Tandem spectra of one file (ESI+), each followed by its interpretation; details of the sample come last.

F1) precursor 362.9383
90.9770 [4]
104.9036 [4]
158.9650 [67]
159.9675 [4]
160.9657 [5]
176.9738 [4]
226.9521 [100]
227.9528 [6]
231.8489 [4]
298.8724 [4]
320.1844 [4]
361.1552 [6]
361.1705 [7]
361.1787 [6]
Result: Reads as inorganic or metal-containing ion. tR 742 s.

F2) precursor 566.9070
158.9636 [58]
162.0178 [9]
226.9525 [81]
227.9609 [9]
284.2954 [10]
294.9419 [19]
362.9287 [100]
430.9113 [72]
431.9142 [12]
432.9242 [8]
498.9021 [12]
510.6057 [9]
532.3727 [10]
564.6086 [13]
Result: Reads as inorganic or metal-containing ion. This scan alone may not settle the call. tR 742 s.

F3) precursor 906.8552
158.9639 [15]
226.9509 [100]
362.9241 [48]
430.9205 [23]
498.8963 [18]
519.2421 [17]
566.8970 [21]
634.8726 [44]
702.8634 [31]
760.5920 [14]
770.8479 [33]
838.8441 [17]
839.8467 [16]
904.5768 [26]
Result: Ion formula probably C57H112NO6+. This scan alone may not settle the call. Much of the strong signal is not assigned to this ion. tR 723 s.

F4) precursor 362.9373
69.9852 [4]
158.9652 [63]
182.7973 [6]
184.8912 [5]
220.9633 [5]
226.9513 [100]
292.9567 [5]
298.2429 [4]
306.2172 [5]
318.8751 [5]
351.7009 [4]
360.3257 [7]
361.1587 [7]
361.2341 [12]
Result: Reads as inorganic or metal-containing ion. tR 647 s.

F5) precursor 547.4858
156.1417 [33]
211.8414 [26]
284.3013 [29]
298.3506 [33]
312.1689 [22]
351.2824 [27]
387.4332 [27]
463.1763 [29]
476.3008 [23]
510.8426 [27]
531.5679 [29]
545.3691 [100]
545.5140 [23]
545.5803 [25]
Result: Ion formula probably C32H68O4P+. Much of the strong signal is not assigned to this ion. tR 733 s.

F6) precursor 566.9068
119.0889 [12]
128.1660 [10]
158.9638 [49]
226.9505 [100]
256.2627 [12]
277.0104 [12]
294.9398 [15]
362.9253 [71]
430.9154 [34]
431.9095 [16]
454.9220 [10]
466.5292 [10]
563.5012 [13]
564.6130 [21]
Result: Reads as inorganic or metal-containing ion. This scan alone may not settle the call. tR 711 s.

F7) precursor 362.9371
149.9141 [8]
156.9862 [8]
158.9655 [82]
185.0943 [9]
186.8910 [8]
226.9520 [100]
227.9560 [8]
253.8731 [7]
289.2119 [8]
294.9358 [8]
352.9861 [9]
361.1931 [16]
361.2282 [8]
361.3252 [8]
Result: Reads as inorganic or metal-containing ion. tR 646 s.

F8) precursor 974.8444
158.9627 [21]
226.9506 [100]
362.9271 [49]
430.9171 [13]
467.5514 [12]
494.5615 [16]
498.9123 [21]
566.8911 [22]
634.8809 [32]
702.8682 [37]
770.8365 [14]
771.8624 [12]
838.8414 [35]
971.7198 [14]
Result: Ion formula probably C58H113NNaO8+. This ion alone may not settle the call. Much of the strong signal is not assigned to this ion. tR 709 s.

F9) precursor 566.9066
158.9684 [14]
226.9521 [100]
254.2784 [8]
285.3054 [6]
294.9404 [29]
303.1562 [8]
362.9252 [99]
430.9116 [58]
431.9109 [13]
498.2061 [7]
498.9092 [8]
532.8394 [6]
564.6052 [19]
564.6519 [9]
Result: Reads as inorganic or metal-containing ion. tR 743 s.

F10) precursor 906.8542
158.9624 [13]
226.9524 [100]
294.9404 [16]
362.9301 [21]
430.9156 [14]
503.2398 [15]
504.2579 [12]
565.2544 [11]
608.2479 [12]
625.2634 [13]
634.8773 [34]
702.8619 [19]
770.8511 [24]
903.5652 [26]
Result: Ion formula probably C57H112NO6+. This scan alone may not settle the call. Much of the strong signal is not assigned to this ion. tR 740 s.

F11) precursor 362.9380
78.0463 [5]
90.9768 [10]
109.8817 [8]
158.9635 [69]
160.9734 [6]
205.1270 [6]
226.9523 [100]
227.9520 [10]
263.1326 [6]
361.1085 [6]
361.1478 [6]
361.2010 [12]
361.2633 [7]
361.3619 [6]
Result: Reads as inorganic or metal-containing ion. tR 680 s.

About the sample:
Sample origin: Cyanobacteria
Instrument: maXis
Preparation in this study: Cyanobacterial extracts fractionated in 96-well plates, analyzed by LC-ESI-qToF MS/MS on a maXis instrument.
Method: LC-ESI-qToF MS/MS, maXis
Dataset: Cyanobacteria
